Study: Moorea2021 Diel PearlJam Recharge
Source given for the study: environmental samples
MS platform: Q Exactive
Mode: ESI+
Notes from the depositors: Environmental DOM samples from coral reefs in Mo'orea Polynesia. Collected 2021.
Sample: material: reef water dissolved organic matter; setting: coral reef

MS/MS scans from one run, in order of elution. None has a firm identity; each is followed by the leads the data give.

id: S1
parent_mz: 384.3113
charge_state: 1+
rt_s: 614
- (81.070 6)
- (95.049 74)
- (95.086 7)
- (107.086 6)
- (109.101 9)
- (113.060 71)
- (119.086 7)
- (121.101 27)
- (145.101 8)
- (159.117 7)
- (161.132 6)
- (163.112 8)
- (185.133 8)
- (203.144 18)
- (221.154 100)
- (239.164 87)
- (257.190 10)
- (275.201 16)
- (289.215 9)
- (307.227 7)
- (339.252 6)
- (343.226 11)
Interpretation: Formula candidates: C22H42NO4+, score 0.52. If C22H42NO4+: fragments: 307.227 C19H31O3+, 239.164 C14H23O3+, 203.144 C14H19O+, 185.133 C14H17+, 163.112 C11H15O+, 161.132 C12H17+, 159.117 C12H15+, 145.101 C11H13+, 121.101 C9H13+, 119.086 C9H11+, 113.060 C6H9O2+, 109.101 C8H13+, 107.086 C8H11+, 95.086 C7H11+, 95.049 C6H7O+, 81.070 C6H9+.

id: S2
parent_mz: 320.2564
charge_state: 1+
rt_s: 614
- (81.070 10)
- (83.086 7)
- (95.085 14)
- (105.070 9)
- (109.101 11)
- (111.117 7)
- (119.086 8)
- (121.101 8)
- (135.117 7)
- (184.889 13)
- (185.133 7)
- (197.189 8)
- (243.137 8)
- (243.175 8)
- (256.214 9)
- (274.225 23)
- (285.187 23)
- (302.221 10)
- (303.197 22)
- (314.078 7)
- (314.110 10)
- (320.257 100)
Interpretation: Ion formula probably C18H35NNaO2+. Another ion of the same compound would help confirm this.

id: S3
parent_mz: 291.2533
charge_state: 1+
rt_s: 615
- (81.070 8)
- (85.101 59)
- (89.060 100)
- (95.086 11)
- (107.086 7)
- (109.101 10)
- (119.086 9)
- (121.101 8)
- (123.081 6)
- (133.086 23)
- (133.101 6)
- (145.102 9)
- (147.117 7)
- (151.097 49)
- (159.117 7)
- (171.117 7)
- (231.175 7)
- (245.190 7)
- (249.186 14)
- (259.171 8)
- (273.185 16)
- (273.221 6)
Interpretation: Ion formula probably C16H35O4+. A better scan would help confirm this.
Peak formulas, by exact mass: 151.097 C6H15O4+; 147.117 C11H15+; 133.101 C10H13+; 123.081 C8H11O+; 121.101 C9H13+; 119.086 C9H11+; 109.101 C8H13+; 107.086 C8H11+; 95.086 C7H11+; 85.101 C6H13+; 81.070 C6H9+

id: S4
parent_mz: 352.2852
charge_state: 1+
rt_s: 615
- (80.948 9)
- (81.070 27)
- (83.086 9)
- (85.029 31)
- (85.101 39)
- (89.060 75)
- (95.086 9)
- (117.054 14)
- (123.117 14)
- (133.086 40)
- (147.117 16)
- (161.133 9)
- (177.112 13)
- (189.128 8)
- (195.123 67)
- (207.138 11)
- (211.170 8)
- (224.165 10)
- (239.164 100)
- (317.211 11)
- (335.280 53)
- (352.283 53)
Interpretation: Ion formula probably C21H38NO3+.
Peak formulas, by exact mass: 352.283 precursor; 239.164 C14H23O3+; 224.165 C13H22NO2+; 211.170 C13H23O2+; 207.138 C13H19O2+; 189.128 C13H17O+; 161.133 C12H17+; 147.117 C11H15+; 123.117 C9H15+; 117.054 C5H9O3+; 95.086 C7H11+; 85.101 C6H13+; 85.029 C4H5O2+; 83.086 C6H11+; 81.070 C6H9+

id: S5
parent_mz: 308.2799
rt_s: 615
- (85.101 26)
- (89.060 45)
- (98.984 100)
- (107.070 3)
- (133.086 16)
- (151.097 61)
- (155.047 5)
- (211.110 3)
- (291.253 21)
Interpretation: Ion C16H38NO4+, likely [M+NH4]+ of C16H34O4; structure open. Likely class: Organooxygen compounds.
Structure candidates for C16H34O4 [M+NH4]+, most likely first: 2-[2-(2-decoxyethoxy)ethoxy]ethanol, CCCCCCCCCCOCCOCCOCCO (18%); 2-[2-[2-(8-methylnonoxy)ethoxy]ethoxy]ethanol, CC(C)CCCCCCCOCCOCCOCCO (8%); 2-[2-[2-(2-methylnonoxy)ethoxy]ethoxy]ethanol, CCCCCCCC(C)COCCOCCOCCO (4%); 2-[2-[2-(3-methylnonoxy)ethoxy]ethoxy]ethanol, CCCCCCC(C)CCOCCOCCOCCO (3%); other (67%)
Peak formulas, by exact mass: 291.253 C16H35O4+ (loss of NH3); 151.097 C6H15O4+; 85.101 C6H13+

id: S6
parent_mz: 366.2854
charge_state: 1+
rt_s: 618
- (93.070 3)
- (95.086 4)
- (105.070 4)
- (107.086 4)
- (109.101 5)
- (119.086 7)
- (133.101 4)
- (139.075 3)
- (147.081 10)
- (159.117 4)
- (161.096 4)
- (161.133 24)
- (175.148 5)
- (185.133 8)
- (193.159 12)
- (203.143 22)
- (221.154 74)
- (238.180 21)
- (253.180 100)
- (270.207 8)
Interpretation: Ion formula probably C18H40NO6+. Another ion of the same compound would help confirm this.
Peak formulas, by exact mass: 270.207 C15H28NO3+ (loss of C3H12O3); 253.180 C15H25O3+; 193.159 C13H21O+; 185.133 C14H17+; 175.148 C13H19+; 161.133 C12H17+; 161.096 C11H13O+; 147.081 C10H11O+; 119.086 C9H11+; 109.101 C8H13+; 105.070 C8H9+

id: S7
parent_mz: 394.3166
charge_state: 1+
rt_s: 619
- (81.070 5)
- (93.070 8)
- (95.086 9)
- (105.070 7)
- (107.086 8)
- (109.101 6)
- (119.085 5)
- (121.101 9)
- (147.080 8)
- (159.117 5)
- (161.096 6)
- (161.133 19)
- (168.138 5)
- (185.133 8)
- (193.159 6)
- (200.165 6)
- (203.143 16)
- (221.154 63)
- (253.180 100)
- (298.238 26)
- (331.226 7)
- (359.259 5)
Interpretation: Low-mass fragments fit 168.138 C10H18NO+, 161.133 C12H17+, 159.117 C12H15+, 147.080 C10H11O+, 121.101 C9H13+, 119.085 C9H11+, 109.101 C8H13+, 107.086 C8H11+, 105.070 C8H9+, 95.086 C7H11+, 93.070 C7H9+, 81.070 C6H9+. Formula candidates: C20H44NO6+, score 0.17.

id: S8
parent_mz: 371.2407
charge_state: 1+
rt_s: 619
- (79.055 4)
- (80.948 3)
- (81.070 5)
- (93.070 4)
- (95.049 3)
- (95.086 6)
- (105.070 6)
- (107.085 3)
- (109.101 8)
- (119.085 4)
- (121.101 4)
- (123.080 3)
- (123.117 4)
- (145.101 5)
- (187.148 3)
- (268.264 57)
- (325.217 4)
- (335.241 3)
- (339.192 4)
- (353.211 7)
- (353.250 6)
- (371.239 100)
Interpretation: Ion formula probably C18H36NaO6+. Another ion of the same compound would help confirm this.
